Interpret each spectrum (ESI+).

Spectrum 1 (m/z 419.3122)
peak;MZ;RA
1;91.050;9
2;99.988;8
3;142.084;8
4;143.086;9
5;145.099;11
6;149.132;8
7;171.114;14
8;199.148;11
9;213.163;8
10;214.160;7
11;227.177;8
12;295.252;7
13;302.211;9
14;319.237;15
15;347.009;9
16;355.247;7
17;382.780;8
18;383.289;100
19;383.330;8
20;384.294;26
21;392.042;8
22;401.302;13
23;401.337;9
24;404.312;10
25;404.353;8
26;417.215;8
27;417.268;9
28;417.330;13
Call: Tentative composition C21H43N2O6+. (p = 0.72). RT = 330 s.
Peaks:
401.302: C21H41N2O5+ loss of H2O
383.289: C21H39N2O4+ loss of 2 H2O
355.247: C20H35O5+ loss of CH8N2O
319.237: C19H31N2O2+ loss of C2H12O4
302.211: C19H28NO2+ loss of C2H15NO4
227.177: C12H23N2O2+ loss of C9H20O4
214.160: C15H20N+
213.163: C16H21+
199.148: C15H19+
171.114: C8H15N2O2+
149.132: C11H17+
143.086: C11H11+
91.050: C2H7N2O2+

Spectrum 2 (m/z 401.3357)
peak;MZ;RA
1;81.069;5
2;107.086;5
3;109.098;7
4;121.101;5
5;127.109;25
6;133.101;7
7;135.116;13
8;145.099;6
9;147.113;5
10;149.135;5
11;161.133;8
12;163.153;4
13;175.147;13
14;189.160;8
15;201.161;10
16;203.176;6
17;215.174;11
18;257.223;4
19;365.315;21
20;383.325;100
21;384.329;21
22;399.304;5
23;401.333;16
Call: Tentative composition C22H45N2O4+. A better scan would help confirm this. (p = 0.74). RT = 316 s.
Peaks:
401.333: C22H45N2O4+ (precursor)
383.325: C22H43N2O3+ loss of H2O
365.315: C22H41N2O2+ loss of 2 H2O
257.223: C14H29N2O2+ loss of C8H16O2
215.174: C11H23N2O2+ loss of C11H22O2
203.176: C10H23N2O2+ loss of C12H22O2
201.161: C10H21N2O2+
189.160: C9H21N2O2+
175.147: C13H19+
161.133: C12H17+
147.113: C6H15N2O2+
135.116: C10H15+
133.101: C10H13+
121.101: C9H13+
107.086: C8H11+
81.069: C6H9+

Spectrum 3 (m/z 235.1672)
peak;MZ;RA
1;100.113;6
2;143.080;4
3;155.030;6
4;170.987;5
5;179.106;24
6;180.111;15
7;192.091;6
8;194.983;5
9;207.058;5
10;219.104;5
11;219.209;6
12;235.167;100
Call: Losses from the precursor: C4H8 to 179.106. Low-mass fragments fit 100.113 C6H14N+. No confident formula. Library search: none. RT = 343 s

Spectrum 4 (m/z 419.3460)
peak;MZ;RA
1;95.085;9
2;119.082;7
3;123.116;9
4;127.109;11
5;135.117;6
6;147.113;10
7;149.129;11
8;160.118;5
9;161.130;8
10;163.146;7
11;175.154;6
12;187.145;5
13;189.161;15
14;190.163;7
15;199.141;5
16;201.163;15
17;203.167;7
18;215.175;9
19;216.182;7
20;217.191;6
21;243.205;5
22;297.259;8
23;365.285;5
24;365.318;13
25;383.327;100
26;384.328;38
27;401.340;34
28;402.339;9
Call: Tentative composition C22H47N2O5+. Another ion of the same compound would help confirm this. (p = 0.67). RT = 317 s.
Peaks:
401.340: C22H45N2O4+ loss of H2O
383.327: C22H43N2O3+ loss of 2 H2O
365.318: C22H41N2O2+ loss of 3 H2O
243.205: C13H27N2O2+ loss of C9H20O3
217.191: C11H25N2O2+
215.175: C11H23N2O2+
201.163: C15H21+
187.145: C9H19N2O2+
161.130: C7H17N2O2+
149.129: C6H17N2O2+
147.113: C6H15N2O2+
135.117: C10H15+
123.116: C9H15+
119.082: C4H11N2O2+
95.085: C7H11+

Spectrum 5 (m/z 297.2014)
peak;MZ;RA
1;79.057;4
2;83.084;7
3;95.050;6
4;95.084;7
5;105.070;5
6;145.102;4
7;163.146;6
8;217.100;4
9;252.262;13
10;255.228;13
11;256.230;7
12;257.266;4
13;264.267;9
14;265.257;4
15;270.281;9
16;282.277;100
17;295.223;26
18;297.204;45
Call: Tentative composition C15H30NaO4+. Another ion of the same compound would help confirm this. Much of the strong signal is not assigned to this ion. RT = 339 s

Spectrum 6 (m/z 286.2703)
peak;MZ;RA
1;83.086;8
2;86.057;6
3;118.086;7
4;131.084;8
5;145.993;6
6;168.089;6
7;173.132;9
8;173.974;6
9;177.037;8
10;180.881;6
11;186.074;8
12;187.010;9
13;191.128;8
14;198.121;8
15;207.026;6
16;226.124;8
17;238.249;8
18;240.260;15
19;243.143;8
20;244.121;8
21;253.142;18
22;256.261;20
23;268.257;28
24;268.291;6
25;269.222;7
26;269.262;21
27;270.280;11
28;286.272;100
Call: Losses from the precursor: CH2O to 256.261. Low-mass fragments fit 83.086 C6H11+. No confident formula. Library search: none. RT = 320 s

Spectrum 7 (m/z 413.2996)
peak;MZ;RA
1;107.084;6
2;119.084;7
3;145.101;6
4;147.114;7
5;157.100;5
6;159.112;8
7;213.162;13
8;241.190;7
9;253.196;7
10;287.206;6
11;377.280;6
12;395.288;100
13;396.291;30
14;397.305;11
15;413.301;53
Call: Losses from the precursor: H2O to 395.288. Candidate ion formulas, none certain: C22H41N2O5+ 0.52. If right, neutral C22H40N2O5, [M+H]+. Assuming C22H41N2O5+: fragment formulas: 395.288 C22H39N2O4+, 377.280 C22H37N2O3+, 253.196 C19H25+, 241.190 C13H25N2O2+, 159.112 C7H15N2O2+, 157.100 C12H13+, 145.101 C11H13+. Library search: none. RT = 320 s

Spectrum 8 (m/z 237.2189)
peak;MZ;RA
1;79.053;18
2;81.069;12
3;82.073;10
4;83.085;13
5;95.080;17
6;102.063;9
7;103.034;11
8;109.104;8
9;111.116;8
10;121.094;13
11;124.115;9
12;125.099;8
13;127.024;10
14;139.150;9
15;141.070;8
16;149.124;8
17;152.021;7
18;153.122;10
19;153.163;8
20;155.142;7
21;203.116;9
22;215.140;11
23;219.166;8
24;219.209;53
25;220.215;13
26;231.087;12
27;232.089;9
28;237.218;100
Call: Losses from the precursor: H2O to 219.209. Low-mass fragments fit 111.116 C8H15+, 83.085 C6H11+. No confident formula. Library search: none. RT = 340 s

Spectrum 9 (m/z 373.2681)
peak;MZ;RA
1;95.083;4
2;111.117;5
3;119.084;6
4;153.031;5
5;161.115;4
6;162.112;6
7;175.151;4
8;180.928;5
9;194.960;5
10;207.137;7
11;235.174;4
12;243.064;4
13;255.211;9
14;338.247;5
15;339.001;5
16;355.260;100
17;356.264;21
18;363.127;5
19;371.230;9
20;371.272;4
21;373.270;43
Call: Tentative composition C19H37N2O5+. A better scan would help confirm this. (p = 0.71). RT = 304 s.
Ranked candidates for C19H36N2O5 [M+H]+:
Lipoxamycin, CC(C)CCCC(=O)CCCCCCC(=O)CCN(O)C(=O)C(N)CO, p=0.25
2-amino-N-(3,10-dioxohexadecyl)-N,3-dihydroxypropanamide, CCCCCCC(=O)CCCCCCC(=O)CCN(O)C(=O)C(N)CO, p=0.09
not listed, p=0.66
Peaks:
373.270: C19H37N2O5+ (precursor)
355.260: C19H35N2O4+ loss of H2O
162.112: C7H16NO3+
153.031: C6H5N2O3+
111.117: C8H15+

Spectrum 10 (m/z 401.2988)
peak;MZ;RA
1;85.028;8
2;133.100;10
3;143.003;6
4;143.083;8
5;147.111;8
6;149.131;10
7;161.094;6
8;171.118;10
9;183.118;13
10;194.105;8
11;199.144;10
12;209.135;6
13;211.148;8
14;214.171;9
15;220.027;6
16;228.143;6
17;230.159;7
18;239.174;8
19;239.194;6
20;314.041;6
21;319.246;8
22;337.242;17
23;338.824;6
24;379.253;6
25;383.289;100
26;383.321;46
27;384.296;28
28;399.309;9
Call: Losses from the precursor: H2O to 383.289. Low-mass fragments fit 171.118 C13H15+. No confident formula. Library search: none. RT = 330 s

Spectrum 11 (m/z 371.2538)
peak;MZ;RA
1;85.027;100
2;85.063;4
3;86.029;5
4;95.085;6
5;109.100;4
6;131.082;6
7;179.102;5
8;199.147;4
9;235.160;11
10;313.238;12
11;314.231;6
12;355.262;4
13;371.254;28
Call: Candidate ion formulas, none certain: C19H35N2O5+ 0.27. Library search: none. RT = 342 s

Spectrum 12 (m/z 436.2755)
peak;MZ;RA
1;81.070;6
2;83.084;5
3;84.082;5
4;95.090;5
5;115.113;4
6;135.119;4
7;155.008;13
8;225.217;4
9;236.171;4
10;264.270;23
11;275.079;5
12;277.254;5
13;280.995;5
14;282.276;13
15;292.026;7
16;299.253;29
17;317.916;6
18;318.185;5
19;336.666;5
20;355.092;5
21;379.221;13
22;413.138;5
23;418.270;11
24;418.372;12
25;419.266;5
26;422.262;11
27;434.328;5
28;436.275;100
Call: Low-mass fragments fit 84.082 C5H10N+, 83.084 C6H11+, 81.070 C6H9+. Commonly read as 84.082 (lysine or pipecolate immonium), though other structures fit. No confident formula. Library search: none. RT = 344 s

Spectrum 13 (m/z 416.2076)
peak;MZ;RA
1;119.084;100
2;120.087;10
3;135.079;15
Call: Tentative composition C23H30NO6+. A better scan would help confirm this. Much of the strong signal is not assigned to this ion. RT = 302 s

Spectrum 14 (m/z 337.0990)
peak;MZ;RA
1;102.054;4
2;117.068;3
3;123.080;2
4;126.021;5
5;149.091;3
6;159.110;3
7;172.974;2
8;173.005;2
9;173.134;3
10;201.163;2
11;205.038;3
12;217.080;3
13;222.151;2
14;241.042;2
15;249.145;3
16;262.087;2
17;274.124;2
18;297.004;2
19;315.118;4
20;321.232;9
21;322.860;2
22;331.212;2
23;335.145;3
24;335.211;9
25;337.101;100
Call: Low-mass fragments fit 149.091 C5H13N2O3+, 102.054 C4H8NO2+. No confident formula. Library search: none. RT = 310 s

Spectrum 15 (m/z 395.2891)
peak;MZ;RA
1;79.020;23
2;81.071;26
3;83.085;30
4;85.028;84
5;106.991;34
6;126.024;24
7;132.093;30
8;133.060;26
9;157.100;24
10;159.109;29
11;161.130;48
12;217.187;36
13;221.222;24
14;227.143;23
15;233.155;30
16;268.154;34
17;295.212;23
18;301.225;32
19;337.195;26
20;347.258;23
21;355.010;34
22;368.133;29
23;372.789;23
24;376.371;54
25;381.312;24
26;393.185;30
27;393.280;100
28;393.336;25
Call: Low-mass fragments fit 83.085 C6H11+, 81.071 C6H9+. No confident formula. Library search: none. RT = 322 s

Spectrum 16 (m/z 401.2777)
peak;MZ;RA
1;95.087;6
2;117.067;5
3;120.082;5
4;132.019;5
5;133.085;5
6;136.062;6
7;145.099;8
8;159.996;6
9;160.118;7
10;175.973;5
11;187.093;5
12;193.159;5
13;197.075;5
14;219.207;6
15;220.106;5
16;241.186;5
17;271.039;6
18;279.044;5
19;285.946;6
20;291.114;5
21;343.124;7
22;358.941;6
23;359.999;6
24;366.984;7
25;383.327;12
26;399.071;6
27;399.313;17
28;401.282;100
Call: Low-mass fragments fit 120.082 C8H10N+, 95.087 C7H11+. Commonly read as 120.082 (phenylalanine immonium), though other structures fit. No confident formula. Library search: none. RT = 332 s

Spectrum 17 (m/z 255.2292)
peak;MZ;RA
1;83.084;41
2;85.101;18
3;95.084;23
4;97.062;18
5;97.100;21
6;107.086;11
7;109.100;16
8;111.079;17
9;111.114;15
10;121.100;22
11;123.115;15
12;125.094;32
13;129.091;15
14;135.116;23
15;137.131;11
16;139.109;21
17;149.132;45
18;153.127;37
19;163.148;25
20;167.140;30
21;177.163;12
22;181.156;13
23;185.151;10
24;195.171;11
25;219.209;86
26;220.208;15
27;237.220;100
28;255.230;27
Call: Losses from the precursor: 2 H2O to 219.209. Low-mass fragments fit 97.100 C7H13+. No confident formula. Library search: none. RT = 340 s

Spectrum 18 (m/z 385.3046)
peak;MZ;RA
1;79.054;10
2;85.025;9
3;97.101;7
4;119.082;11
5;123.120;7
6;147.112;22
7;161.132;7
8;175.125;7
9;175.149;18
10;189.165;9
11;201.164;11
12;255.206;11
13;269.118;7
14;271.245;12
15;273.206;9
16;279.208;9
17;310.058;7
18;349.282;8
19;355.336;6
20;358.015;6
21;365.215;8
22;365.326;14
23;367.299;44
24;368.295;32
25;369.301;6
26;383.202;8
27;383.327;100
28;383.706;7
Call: Low-mass fragments fit 161.132 C12H17+, 147.112 C6H15N2O2+, 97.101 C7H13+, 79.054 C6H7+. No confident formula. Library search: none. RT = 320 s

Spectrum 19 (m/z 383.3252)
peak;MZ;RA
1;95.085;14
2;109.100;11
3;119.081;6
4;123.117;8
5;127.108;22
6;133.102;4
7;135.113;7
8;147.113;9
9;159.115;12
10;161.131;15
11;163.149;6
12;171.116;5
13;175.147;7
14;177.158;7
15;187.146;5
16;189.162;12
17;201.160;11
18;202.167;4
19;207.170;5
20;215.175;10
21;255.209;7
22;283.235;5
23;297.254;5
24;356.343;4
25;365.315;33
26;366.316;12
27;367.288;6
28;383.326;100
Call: Losses from the precursor: H2O to 365.315. Low-mass fragments fit 163.149 C12H19+, 133.102 C10H13+, 123.117 C9H15+, 119.081 C4H11N2O2+. No confident formula. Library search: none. RT = 316 s

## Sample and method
Source: Homo sapiens
Mass spectrometer: impact
Run details: material: feces; time: day 2; method: C18 reverse phase, ESI positive, Maxis Impact HD; extract: ethanol-water (9:1); clinical group: healthy
Dataset: Malawi Legume Study
MassIVE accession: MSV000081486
